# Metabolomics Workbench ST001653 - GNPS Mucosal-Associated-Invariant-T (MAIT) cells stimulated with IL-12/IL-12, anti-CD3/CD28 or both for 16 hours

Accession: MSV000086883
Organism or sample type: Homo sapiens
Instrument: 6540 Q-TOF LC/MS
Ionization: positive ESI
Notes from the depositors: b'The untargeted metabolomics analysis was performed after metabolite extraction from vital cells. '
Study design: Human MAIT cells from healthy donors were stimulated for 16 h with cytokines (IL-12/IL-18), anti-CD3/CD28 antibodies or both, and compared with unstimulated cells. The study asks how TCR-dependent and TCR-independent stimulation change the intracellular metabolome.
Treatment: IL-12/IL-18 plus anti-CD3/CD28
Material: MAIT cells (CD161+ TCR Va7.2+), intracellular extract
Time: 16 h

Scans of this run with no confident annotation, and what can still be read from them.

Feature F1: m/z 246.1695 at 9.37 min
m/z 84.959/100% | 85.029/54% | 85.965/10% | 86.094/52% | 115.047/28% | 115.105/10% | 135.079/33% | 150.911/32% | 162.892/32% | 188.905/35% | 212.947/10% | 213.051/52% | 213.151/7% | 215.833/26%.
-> Tentative composition C12H24NO4+. Some main peaks are unassigned, so the spectrum may be mixed.

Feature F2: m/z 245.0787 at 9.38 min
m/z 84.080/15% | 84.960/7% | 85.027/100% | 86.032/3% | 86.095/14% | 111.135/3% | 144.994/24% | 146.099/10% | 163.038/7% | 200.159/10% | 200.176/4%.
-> No confident match or formula.

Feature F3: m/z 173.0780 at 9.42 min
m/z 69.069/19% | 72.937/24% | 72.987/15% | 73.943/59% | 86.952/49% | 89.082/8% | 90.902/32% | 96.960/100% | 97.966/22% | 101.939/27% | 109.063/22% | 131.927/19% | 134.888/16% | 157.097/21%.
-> Reads as inorganic or metal-containing ion. A better scan would help confirm this. Estimated probability 0.77.

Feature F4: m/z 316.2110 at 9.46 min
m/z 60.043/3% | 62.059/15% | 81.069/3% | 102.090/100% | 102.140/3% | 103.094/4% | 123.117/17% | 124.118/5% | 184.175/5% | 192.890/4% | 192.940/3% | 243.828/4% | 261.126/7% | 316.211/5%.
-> C16H30NO5+; most likely C16H29NO5 as [M+H]+. No structure assigned. A better scan would help confirm this. Estimated probability 0.84.
Structure candidates for C16H29NO5 [M+H]+, most likely first: COC(=O)CCC(=O)OCCN1C(C)(C)CC(O)CC1(C)C, p=9%; CC1(C)CC(OC(=O)CCCC(=O)O)CC(C)(C)N1CCO (in silico), p=3%; other, p=88%
Fragment ions: 62.059 C2H8NO+; 102.090 C5H12NO+; 123.117 C9H15+; 316.211 C16H30NO5+ (precursor)

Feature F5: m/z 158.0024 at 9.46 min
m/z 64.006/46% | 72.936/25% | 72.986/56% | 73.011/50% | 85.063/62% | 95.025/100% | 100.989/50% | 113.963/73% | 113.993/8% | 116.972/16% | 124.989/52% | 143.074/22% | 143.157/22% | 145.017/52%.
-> Reads as inorganic or metal-containing ion. A better scan would help confirm this. Estimated probability 0.59.

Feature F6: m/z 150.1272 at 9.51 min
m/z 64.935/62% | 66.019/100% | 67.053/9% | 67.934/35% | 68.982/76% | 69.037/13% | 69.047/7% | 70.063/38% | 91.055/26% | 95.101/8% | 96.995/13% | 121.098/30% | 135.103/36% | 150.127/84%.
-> Tentative composition C10H16N+. Some main peaks are unassigned, so the spectrum may be mixed.

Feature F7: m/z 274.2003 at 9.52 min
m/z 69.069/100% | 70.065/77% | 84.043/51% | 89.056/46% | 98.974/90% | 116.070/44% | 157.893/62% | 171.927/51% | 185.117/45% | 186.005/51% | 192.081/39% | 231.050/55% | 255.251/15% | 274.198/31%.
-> Not annotated.

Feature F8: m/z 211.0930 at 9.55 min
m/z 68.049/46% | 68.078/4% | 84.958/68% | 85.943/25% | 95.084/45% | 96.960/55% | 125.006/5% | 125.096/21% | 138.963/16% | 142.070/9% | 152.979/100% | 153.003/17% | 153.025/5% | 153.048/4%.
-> Unknown.
